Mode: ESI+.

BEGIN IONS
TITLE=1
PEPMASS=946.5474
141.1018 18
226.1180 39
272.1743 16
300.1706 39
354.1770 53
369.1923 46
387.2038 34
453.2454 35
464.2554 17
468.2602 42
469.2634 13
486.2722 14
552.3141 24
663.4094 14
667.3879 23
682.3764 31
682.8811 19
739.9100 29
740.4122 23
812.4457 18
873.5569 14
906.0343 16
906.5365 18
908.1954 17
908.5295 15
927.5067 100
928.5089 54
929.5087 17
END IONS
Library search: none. No confident formula. Low-mass fragments fit 141.1018 C7H13N2O+. Retention 4.1 min.

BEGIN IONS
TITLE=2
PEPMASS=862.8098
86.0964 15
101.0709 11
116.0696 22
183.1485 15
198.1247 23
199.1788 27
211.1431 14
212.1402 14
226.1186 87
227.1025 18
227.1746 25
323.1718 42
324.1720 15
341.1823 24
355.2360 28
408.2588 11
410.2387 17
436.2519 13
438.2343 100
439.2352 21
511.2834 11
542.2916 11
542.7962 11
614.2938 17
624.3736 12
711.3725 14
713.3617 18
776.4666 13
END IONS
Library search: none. No confident formula. Low-mass fragments fit 116.0696 C5H10NO2+, 101.0709 C4H9N2O+, 86.0964 C5H12N+. Retention 4.1 min.

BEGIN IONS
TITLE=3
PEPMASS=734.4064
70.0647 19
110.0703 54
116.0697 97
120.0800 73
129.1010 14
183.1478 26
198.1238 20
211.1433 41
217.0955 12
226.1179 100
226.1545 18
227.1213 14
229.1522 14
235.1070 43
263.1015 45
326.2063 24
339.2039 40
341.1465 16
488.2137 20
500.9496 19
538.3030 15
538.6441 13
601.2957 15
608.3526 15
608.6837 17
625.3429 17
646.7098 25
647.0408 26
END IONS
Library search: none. No confident formula. Low-mass fragments fit 120.0800 C8H10N+, 116.0697 C5H10NO2+, 110.0703 C5H8N3+, 70.0647 C4H8N+. Retention 4.4 min.

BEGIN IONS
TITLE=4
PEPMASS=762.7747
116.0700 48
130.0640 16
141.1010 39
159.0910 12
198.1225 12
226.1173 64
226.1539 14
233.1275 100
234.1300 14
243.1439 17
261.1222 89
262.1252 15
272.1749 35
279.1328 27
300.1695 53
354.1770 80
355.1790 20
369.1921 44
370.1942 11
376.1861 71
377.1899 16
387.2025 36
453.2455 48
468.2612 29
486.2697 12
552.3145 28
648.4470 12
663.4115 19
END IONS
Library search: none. No confident formula. Low-mass fragments fit 159.0910 C10H11N2+, 130.0640 C9H8N+, 116.0700 C5H10NO2+. Retention 4.3 min.

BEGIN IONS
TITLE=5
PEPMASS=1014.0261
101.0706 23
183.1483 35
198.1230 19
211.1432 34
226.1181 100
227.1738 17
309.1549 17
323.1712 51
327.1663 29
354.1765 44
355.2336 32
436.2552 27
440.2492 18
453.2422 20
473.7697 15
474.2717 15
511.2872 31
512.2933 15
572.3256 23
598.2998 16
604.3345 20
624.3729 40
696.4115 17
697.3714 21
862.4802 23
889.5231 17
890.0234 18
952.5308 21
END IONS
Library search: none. No confident formula. Low-mass fragments fit 101.0706 C4H9N2O+. Retention 4.9 min.

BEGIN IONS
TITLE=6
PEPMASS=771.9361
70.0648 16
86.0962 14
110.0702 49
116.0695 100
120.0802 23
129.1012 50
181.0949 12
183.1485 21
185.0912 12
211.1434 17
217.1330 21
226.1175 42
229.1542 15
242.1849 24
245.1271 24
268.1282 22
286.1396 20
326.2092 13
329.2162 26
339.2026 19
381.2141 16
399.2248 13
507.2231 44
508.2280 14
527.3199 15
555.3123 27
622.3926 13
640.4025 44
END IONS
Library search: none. No confident formula. Low-mass fragments fit 120.0802 C8H10N+, 116.0695 C5H10NO2+, 110.0702 C5H8N3+, 86.0962 C5H12N+, 70.0648 C4H8N+. Retention 4.6 min.

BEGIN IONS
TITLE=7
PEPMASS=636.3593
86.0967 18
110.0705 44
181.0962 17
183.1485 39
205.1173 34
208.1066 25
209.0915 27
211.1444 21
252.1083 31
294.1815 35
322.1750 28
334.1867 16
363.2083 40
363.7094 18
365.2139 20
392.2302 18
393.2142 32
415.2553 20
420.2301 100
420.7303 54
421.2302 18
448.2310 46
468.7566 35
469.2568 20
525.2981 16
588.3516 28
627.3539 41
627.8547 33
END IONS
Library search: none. No confident formula. Mass differences fit CH4S to 588.3516. Low-mass fragments fit 110.0705 C5H8N3+, 86.0967 C5H12N+. Retention 3.4 min.

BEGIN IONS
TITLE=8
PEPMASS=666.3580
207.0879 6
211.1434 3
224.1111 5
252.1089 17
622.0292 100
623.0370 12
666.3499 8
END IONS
Ion formula probably C29H48N9O9+. Some main peaks are unassigned, so the spectrum may be mixed. Retention 2.8 min.

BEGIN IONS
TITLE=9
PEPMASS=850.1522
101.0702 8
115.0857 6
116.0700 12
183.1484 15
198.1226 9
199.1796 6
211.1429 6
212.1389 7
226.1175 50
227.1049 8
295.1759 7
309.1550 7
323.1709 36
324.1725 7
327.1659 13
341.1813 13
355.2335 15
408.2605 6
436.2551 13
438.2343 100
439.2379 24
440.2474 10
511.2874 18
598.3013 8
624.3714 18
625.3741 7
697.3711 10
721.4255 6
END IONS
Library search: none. No confident formula. Low-mass fragments fit 116.0700 C5H10NO2+, 115.0857 C5H11N2O+, 101.0702 C4H9N2O+. Retention 4.2 min.

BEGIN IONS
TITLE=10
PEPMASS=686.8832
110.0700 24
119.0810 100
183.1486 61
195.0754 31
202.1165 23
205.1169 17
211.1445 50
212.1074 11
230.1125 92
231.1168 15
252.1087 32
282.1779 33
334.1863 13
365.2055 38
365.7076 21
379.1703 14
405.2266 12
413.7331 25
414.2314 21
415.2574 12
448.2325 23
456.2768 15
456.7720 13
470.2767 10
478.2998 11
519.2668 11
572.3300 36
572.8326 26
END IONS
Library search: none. No confident formula. Low-mass fragments fit 119.0810 C4H11N2O2+, 110.0700 C5H8N3+. Retention 3.5 min.

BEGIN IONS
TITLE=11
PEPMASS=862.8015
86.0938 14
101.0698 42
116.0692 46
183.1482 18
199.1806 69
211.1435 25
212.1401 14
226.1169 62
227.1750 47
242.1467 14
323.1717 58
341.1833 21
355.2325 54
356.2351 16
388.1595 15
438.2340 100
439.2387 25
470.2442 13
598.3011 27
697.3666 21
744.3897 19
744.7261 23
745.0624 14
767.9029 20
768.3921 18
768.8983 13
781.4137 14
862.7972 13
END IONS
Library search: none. No confident formula. Low-mass fragments fit 116.0692 C5H10NO2+, 101.0698 C4H9N2O+. Retention 4.3 min.

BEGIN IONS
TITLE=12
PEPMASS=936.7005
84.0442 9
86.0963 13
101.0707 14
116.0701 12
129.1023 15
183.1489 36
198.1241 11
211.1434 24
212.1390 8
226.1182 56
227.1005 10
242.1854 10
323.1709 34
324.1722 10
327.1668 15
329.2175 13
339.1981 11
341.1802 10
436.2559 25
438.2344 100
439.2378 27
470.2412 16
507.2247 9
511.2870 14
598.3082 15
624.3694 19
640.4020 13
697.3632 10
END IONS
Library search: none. No confident formula. Low-mass fragments fit 129.1023 C6H13N2O+, 116.0701 C5H10NO2+, 101.0707 C4H9N2O+, 86.0963 C5H12N+, 84.0442 C4H6NO+. Retention 5.0 min.

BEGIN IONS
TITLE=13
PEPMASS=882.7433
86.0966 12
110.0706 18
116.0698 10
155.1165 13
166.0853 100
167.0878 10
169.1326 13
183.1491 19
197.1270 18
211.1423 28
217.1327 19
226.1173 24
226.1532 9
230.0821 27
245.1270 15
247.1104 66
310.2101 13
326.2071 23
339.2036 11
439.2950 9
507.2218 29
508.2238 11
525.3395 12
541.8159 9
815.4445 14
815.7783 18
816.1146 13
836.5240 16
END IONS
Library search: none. No confident formula. Low-mass fragments fit 116.0698 C5H10NO2+, 86.0966 C5H12N+. Retention 4.7 min.

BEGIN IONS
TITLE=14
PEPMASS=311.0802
92.0484 14 C6H6N+ (piece *c1ccc(N)cc1)
93.0551 2
108.0433 34 C6H6NO+
120.0562 2
125.0551 3
127.0492 6 C5H7N2O2+
141.0510 4
154.0600 7 C6H8N3O2+ (piece *Nc1cc(OC)nc(OC)n1)
155.0654 5
156.0107 35 C6H6NO2S+ (piece *S(=O)(=O)c1ccc(N)cc1)
156.0757 100 C6H10N3O2+ (piece *Nc1cc(OC)nc(OC)n1)
157.0143 3
157.0808 3
173.0574 8
218.0197 6
230.0799 3
245.1046 8
311.0800 13 C12H15N4O4S+ (precursor)
END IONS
[M+H]+ of C12H14N4O4S, probably Sulfadimethoxine, COc1cc(NS(=O)(=O)c2ccc(N)cc2)nc(OC)n1. Likely class: Benzene and substituted derivatives. Estimated probability 0.79. Retention 3.9 min.
Chance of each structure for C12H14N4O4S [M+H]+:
Sulfadimethoxine, COc1cc(NS(=O)(=O)c2ccc(N)cc2)nc(OC)n1, p=79%
sulphamoprine, COc1cc(OC)nc(NS(=O)(=O)c2ccc(N)cc2)n1, p=9%
Sulfadoxine, COc1ncnc(NS(=O)(=O)c2ccc(N)cc2)c1OC, p=5%
not listed, p=7%

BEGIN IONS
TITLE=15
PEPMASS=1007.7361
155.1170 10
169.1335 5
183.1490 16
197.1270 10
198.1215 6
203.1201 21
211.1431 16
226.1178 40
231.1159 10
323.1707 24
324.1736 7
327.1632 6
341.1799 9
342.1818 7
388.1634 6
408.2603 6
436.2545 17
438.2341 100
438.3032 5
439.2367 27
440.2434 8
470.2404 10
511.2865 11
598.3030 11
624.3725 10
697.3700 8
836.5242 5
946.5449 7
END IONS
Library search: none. No confident formula. Low-mass fragments fit 169.1335 C9H17N2O+. Retention 5.1 min.

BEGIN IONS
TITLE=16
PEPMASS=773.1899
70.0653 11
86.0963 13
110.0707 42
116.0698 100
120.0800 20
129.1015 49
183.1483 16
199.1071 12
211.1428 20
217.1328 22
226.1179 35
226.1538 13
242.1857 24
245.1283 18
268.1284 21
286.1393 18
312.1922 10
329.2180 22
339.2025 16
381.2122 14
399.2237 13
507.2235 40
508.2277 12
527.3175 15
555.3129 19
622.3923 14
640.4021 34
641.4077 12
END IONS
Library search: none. No confident formula. Low-mass fragments fit 120.0800 C8H10N+, 116.0698 C5H10NO2+, 86.0963 C5H12N+, 70.0653 C4H8N+. Retention 4.6 min.

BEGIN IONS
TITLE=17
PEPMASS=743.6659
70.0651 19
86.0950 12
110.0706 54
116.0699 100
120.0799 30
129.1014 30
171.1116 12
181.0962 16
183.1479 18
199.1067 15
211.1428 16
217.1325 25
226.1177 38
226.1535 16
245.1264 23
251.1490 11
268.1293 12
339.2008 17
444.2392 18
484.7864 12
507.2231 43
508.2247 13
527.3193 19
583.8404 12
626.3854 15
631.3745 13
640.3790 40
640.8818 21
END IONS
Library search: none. No confident formula. Low-mass fragments fit 120.0799 C8H10N+, 116.0699 C5H10NO2+, 110.0706 C5H8N3+, 70.0651 C4H8N+. Retention 4.6 min.

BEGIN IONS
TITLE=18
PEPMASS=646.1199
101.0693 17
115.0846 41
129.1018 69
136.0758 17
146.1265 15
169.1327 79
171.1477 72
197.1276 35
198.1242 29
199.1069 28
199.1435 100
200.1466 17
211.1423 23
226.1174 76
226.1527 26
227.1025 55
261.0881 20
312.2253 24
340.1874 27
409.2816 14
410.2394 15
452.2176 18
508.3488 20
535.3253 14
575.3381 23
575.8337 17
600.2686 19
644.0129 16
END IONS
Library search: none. No confident formula. Low-mass fragments fit 136.0758 C8H10NO+, 129.1018 C6H13N2O+. Retention 3.6 min.

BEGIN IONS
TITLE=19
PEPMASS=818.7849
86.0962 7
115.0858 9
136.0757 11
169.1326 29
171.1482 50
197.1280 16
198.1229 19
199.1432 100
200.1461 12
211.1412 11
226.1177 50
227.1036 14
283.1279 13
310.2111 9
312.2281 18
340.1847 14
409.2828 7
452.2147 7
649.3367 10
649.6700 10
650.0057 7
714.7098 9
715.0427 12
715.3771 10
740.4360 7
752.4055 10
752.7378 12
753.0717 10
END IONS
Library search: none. No confident formula. Low-mass fragments fit 136.0757 C8H10NO+, 115.0858 C5H11N2O+, 86.0962 C5H12N+. Retention 3.8 min.

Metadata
Sample origin: Homo sapiens
MS platform: maXis
Preparation in this study: Milk extracted with ethanol; C18 reversed-phase UPLC on a Bruker maXis Impact, positive mode LC-MS/MS.
Study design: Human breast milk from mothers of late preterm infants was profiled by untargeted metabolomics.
Clinical group: healthy
Extract: ethanol
Material: breast milk
Method: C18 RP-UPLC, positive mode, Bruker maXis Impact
Keywords: SEED, untargeted metabolomics, human breast milk
